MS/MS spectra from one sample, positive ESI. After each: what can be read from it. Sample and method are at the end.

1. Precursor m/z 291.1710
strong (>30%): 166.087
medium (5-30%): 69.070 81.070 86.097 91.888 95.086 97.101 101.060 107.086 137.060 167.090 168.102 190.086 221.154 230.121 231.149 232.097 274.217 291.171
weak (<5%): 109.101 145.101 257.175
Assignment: Best ion formula, uncertain: C16H23N2O3+. A better scan would help confirm this. Estimated probability 0.71. RT 207 s.

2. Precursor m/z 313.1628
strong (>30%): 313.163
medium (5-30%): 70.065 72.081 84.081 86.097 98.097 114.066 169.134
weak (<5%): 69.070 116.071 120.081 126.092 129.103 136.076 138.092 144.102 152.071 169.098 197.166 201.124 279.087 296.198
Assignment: By mass alone: 114.066 C4H8N3O+, 86.097 C5H12N+, 84.081 C5H10N+. Possible markers: 86.097 (leucine or isoleucine immonium), 84.081 (lysine or pipecolate immonium). Formula: undetermined. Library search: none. RT 148 s.

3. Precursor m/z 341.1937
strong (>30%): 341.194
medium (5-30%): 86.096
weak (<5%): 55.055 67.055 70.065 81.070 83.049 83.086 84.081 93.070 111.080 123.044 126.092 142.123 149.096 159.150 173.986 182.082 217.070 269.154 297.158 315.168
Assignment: By mass alone: 142.123 C8H16NO+, 126.092 C7H12NO+, 86.096 C5H12N+. Possible markers: 86.096 (leucine or isoleucine immonium). Formula: undetermined. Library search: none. RT 201 s.

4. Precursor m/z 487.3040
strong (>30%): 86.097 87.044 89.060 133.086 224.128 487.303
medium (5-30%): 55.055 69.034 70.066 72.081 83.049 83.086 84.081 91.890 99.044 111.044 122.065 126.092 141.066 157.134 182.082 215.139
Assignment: By mass alone: 133.086 C6H13O3+, 89.060 C4H9O2+, 86.097 C5H12N+. Possible markers: 133.086 (polyethylene glycol unit), 89.060 (polyethylene glycol unit), 86.097 (leucine or isoleucine immonium). Formula: undetermined. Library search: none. RT 182 s.

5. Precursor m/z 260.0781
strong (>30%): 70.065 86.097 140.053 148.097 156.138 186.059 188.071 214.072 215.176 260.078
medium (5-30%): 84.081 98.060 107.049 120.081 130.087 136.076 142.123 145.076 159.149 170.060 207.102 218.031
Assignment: Neutral losses: C3H6 to 218.031, CH2O2 to 214.072. By mass alone: 148.097 C6H14NO3+, 86.097 C5H12N+, 70.065 C4H8N+. Possible markers: 86.097 (leucine or isoleucine immonium), 70.065 (proline immonium). Formula candidates: C11H18NO2S2+ 0.46. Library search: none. RT 129 s.

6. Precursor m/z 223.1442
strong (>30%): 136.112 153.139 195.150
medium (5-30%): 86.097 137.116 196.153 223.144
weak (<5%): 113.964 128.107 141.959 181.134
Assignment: Neutral losses: CO to 195.150. Fragments: 195.150 C11H19N2O+, 153.139 C9H17N2+, 136.112 C9H14N+, 86.097 C5H12N+. Best ion formula, uncertain: C12H19N2O2+. Estimated probability 0.75. RT 184 s.

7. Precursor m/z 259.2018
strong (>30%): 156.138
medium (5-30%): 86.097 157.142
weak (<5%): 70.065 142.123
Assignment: Peaks explained: 156.138 C9H18NO+, 86.097 C5H12N+. Best ion formula, uncertain: C13H27N2O3+. Estimated probability 0.59. RT 121 s.
Ranked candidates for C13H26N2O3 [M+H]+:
- 2-[3-(hexanoylamino)propyl-dimethylazaniumyl]acetate, CCCCCC(=O)NCCC[N+](C)(C)CC(=O)[O-]: 0.51
- none of these: 0.49

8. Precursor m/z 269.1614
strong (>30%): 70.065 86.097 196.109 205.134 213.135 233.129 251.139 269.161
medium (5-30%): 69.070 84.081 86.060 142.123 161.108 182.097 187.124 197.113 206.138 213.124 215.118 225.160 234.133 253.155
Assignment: By mass alone: 86.097 C5H12N+, 84.081 C5H10N+, 70.065 C4H8N+. Possible markers: 86.097 (leucine or isoleucine immonium), 84.081 (lysine or pipecolate immonium), 70.065 (proline immonium). Formula: undetermined. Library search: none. RT 135 s.

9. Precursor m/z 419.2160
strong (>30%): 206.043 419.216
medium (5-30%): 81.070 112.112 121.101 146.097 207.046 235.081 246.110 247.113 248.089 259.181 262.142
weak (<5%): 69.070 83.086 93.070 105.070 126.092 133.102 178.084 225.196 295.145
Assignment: By mass alone: 146.097 C10H12N+, 112.112 C7H14N+, 81.070 C6H9+. Formula: undetermined. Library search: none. RT 225 s.

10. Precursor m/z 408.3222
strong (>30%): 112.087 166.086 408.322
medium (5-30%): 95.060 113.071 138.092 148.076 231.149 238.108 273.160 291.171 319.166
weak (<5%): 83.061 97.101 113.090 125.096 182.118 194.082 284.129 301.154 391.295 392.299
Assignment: Peaks explained: 166.086 C9H12NO2+, 112.087 C5H10N3+. Ion C23H42N3O3+, likely [M+H]+ of C23H41N3O3; structure open. Estimated probability 0.77. RT 204 s.

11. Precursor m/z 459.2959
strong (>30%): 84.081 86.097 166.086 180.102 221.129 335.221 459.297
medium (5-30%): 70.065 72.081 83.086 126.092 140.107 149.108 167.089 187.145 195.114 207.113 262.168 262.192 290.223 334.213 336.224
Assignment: By mass alone: 149.108 C9H13N2+, 86.097 C5H12N+, 84.081 C5H10N+. Possible markers: 86.097 (leucine or isoleucine immonium), 84.081 (lysine or pipecolate immonium). Formula: undetermined. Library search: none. RT 179 s.

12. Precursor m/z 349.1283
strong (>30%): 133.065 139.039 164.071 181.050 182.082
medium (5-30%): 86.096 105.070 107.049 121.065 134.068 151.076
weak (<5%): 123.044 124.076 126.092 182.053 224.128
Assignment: Peaks explained: 181.050 C9H9O4+, 133.065 C9H9O+. Best ion formula, uncertain: C18H21O7+. Estimated probability 0.57. RT 186 s.

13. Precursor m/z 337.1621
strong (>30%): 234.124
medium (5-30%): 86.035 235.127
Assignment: Best ion formula, uncertain: C14H21N6O4+. Another ion of the same compound would help confirm this. Estimated probability 0.74. RT 123 s.

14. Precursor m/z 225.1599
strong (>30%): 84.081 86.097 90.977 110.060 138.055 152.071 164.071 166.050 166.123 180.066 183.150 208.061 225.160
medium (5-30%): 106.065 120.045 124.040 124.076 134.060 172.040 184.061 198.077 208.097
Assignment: Neutral losses: C2H2O to 183.150. Assigned ions: 183.150 C10H19N2O+, 110.060 C6H8NO+, 86.097 C5H12N+, 84.081 C5H10N+. Best ion formula, uncertain: C12H21N2O2+. RT 122 s.

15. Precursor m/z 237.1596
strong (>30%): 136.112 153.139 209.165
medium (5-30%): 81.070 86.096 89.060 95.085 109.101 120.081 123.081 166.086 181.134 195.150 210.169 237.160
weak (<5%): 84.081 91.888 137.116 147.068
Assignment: Neutral losses: CO to 209.165. Ion C13H21N2O2+, likely [M+H]+ of C13H20N2O2; structure open. Estimated probability 0.72. RT 200 s.

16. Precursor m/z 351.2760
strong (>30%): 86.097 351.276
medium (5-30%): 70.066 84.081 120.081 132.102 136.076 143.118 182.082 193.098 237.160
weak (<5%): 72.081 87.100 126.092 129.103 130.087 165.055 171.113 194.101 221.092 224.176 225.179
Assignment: By mass alone: 143.118 C7H15N2O+, 136.076 C8H10NO+, 86.097 C5H12N+. Possible markers: 136.076 (tyrosine immonium), 86.097 (leucine or isoleucine immonium). Formula candidates: C19H35N4O2+ 0.23. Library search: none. RT 137 s.

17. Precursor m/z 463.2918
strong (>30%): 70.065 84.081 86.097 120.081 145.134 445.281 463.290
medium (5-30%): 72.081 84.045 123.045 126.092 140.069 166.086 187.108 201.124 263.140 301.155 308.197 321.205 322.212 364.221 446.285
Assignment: Neutral losses: H2O to 445.281. Peaks explained: 445.281 C24H37N4O4+, 120.081 C8H10N+, 86.097 C5H12N+, 70.065 C4H8N+. Best ion formula, uncertain: C24H39N4O5+. Estimated probability 0.84. RT 165 s.

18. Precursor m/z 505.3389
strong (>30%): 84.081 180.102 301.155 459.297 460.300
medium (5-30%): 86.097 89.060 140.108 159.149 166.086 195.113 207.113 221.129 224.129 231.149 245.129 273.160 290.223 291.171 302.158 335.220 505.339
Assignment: Neutral losses: C2H6O to 459.297. By mass alone: 159.149 C8H19N2O+, 86.097 C5H12N+, 84.081 C5H10N+. Possible markers: 86.097 (leucine or isoleucine immonium), 84.081 (lysine or pipecolate immonium). Formula candidates: C27H45N4O5+ 0.15. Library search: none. RT 193 s.

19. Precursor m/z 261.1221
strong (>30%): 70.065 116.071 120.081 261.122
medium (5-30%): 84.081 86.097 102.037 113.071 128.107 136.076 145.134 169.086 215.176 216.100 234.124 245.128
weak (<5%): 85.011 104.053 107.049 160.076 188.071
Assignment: By mass alone: 120.081 C8H10N+, 116.071 C5H10NO2+, 70.065 C4H8N+. Possible markers: 120.081 (phenylalanine immonium), 70.065 (proline immonium). Formula: undetermined. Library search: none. RT 137 s.

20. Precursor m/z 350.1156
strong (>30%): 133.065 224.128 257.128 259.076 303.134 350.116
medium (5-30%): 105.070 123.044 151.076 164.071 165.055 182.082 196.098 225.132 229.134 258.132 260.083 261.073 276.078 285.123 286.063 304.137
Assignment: By mass alone: 123.044 C7H7O2+, 105.070 C8H9+. Formula: undetermined. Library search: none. RT 206 s.

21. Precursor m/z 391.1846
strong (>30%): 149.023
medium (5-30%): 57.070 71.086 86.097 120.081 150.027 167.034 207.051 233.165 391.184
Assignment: By mass alone: 86.097 C5H12N+, 71.086 C5H11+, 57.070 C4H9+. Formula candidates: C18H28N2NaO6+ 0.09. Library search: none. RT 188 s.

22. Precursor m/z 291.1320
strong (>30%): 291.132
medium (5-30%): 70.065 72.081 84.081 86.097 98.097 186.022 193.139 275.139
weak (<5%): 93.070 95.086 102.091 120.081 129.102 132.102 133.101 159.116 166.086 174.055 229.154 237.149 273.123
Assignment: Neutral losses: H2O to 273.123. Best ion formula, uncertain: C13H20N2NaO4+. Another ion of the same compound would help confirm this. Estimated probability 0.76. RT 133 s.

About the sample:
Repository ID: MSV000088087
